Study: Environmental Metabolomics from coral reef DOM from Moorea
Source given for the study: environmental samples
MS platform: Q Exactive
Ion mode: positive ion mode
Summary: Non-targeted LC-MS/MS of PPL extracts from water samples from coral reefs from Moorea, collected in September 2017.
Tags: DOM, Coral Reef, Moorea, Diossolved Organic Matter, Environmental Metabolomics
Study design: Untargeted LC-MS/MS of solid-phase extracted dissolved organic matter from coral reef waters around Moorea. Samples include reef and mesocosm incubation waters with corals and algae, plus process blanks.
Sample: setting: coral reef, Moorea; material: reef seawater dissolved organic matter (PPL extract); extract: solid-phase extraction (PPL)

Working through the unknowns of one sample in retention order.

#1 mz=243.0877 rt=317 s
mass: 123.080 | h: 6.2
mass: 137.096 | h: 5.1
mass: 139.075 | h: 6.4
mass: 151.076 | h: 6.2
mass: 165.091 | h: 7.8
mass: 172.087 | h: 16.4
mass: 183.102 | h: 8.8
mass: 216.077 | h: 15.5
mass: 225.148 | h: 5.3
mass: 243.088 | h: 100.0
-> Likely lumichrome, Cc1cc2nc3[nH]c(=O)[nH]c(=O)c3nc2cc1C or a close isomer (C12H10N4O2, [M+H]+).

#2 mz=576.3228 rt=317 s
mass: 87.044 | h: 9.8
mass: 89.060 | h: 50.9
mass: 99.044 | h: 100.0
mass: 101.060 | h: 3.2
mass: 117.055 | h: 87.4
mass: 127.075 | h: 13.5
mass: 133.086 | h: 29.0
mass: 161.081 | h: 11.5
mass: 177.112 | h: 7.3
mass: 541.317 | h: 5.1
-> C24H50NO14+; most likely C24H46O14 as [M+NH4]+. No structure assigned.
Peak assignments: 177.112 = C8H17O4+ | 161.081 = C7H13O4+ | 133.086 = C6H13O3+ | 127.075 = C7H11O2+ | 117.055 = C5H9O3+ | 99.044 = C5H7O2+ | 89.060 = C4H9O2+ | 87.044 = C4H7O2+
Possible structures for C24H46O14 [M+NH4]+ (probability): O=C(O)CCOCCOCCOCCOCCOCCOCCOCCOCCOCCOCCC(=O)O (37%) | other (63%)

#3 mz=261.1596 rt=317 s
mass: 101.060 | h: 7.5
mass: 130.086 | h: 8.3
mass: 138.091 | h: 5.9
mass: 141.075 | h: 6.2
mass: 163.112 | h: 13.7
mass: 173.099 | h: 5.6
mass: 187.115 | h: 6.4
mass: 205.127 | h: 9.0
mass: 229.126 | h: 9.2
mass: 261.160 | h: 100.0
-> Best ion formula, uncertain: C15H21N2O2+. Another ion of the same compound would help confirm this.
Peak assignments: 261.160 = precursor | 163.112 = C11H15O+ | 138.091 = C8H12NO+ | 130.086 = C6H12NO2+ | 101.060 = C5H9O2+

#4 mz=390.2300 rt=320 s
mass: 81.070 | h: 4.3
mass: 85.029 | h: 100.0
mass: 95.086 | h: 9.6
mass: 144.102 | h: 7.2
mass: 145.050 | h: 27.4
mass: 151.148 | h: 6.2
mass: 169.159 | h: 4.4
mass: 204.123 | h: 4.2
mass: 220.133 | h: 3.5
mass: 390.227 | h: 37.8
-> Best ion formula, uncertain: C22H32NO5+.
Peak assignments: 390.227 = precursor | 204.123 = C9H18NO4+ | 169.159 = C11H21O+ | 151.148 = C11H19+ | 145.050 = C6H9O4+ | 144.102 = C7H14NO2+ | 95.086 = C7H11+ | 85.029 = C4H5O2+ | 81.070 = C6H9+

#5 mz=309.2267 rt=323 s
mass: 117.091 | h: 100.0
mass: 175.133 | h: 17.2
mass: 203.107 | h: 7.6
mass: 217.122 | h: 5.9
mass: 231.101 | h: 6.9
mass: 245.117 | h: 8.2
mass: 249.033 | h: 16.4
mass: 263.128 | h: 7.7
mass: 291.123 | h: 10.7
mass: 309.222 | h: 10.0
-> [M+H]+ of C15H32O6; a weak lead is PPG (5), CC(O)COC(C)COC(C)COC(C)COC(C)CO or something close to it.
Peak assignments: 175.133 = C9H19O3+ | 117.091 = C6H13O2+

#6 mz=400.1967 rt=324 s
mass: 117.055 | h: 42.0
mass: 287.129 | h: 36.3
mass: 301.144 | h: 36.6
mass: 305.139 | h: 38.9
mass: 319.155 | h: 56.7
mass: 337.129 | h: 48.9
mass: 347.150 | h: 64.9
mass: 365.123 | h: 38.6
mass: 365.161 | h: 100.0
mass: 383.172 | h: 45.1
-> C19H30NO8+; most likely C19H26O8 as [M+NH4]+. No structure assigned.
Peak assignments: 337.129 = C17H21O7+ | 305.139 = C17H21O5+ | 301.144 = C18H21O4+ | 287.129 = C17H19O4+ | 117.055 = C5H9O3+

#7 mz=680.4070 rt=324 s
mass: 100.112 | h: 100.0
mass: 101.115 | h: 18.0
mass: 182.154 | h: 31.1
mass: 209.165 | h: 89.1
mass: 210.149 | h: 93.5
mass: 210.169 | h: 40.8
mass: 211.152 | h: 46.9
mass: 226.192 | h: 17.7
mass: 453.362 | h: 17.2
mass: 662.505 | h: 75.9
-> Best ion formula, uncertain: C29H62NO16+. A better scan would help confirm this.

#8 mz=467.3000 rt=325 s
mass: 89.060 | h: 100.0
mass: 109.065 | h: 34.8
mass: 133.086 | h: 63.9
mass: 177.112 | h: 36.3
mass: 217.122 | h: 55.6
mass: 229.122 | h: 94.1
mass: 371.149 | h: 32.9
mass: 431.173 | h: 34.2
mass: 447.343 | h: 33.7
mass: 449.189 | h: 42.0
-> Best ion formula, uncertain: C26H43O7+. A better scan would help confirm this.
Peak assignments: 229.122 = C15H17O2+ | 217.122 = C14H17O2+ | 109.065 = C7H9O+

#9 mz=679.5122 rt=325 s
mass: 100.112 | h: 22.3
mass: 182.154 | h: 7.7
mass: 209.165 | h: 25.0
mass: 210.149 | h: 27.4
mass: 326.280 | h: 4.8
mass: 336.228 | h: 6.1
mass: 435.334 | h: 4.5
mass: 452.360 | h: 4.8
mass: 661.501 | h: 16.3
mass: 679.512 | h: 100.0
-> [M+H]+ of C36H66N6O6; a weak lead is O=C1CCCCC(=O)NCCCCCCNC(=O)CCCCC(=O)NCCCCCCNC(=O)CCCCC(=O)NCCCCCCN1 or something close to it. Class: Lactams.
Peak assignments: 679.512 = precursor | 661.501 = C36H65N6O5+ | 452.360 = C24H46N5O3+ | 435.334 = C24H43N4O3+ | 336.228 = C18H30N3O3+ | 326.280 = C18H36N3O2+ | 210.149 = C12H20NO2+ | 209.165 = C12H21N2O+ | 182.154 = C11H20NO+ | 100.112 = C6H14N+
Possible structures for C36H66N6O6 [M+H]+ (probability): O=C1CCCCC(=O)NCCCCCCNC(=O)CCCCC(=O)NCCCCCCNC(=O)CCCCC(=O)NCCCCCCN1 (35%) | other (65%)

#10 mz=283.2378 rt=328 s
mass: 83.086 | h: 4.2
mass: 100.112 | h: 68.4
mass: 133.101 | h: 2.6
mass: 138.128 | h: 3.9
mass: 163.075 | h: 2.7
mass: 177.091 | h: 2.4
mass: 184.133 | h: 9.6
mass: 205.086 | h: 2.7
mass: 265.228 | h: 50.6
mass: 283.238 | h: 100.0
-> The ion is C16H31N2O2+. A better scan would help confirm this.
Peak assignments: 283.238 = precursor | 265.228 = C16H29N2O+ | 184.133 = C10H18NO2+ | 138.128 = C9H16N+ | 100.112 = C6H14N+ | 83.086 = C6H11+

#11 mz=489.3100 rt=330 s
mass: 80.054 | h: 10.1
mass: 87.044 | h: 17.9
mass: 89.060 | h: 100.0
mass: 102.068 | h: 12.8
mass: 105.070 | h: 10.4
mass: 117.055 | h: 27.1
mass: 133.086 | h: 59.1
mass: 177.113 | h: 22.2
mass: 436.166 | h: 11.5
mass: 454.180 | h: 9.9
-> By mass alone: 133.086 C6H13O3+, 117.055 C5H9O3+, 105.070 C8H9+, 89.060 C4H9O2+, 87.044 C4H7O2+. No confident formula. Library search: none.

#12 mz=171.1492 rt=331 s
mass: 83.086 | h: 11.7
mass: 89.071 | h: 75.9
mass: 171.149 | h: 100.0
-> C9H19N2O+; most likely C9H18N2O as [M+H]+. No structure assigned.
Peak assignments: 171.149 = precursor | 89.071 = C3H9N2O+ | 83.086 = C6H11+
Possible structures for C9H18N2O [M+H]+ (probability): 2-amino-N-cyclohexylpropanamide, CC(N)C(=O)NC1CCCCC1 (8%) | 2-(methylamino)-N-(1-methylcyclopentyl)acetamide, CNCC(=O)NC1(C)CCCC1 (4%) | 1-Cyclohexyl-3-ethylurea, CCNC(=O)NC1CCCCC1 (4%) | other (84%)

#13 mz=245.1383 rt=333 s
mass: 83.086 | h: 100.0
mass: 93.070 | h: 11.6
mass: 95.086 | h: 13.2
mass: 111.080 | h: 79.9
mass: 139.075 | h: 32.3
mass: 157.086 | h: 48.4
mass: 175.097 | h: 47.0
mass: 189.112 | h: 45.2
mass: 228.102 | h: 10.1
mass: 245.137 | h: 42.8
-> C12H21O5+; most likely C12H20O5 as [M+H]+. No structure assigned.
Peak assignments: 245.137 = precursor | 189.112 = C9H17O4+ | 175.097 = C8H15O4+ | 157.086 = C8H13O3+ | 139.075 = C8H11O2+ | 111.080 = C7H11O+ | 95.086 = C7H11+ | 93.070 = C7H9+ | 83.086 = C6H11+

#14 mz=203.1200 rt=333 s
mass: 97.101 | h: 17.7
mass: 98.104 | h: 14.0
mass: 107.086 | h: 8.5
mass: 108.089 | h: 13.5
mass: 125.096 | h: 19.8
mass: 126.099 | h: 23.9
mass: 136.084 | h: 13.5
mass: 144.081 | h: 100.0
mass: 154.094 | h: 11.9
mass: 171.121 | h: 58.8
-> By mass alone: 125.096 C8H13O+, 97.101 C7H13+. No confident formula. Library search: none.

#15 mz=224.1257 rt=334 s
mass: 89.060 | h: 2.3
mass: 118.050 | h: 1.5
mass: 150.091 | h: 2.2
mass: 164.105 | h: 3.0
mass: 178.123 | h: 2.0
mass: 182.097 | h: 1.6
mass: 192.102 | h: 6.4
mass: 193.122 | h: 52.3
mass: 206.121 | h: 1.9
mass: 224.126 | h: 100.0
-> The ion is C10H19NNaO3+. Another ion of the same compound would help confirm this.
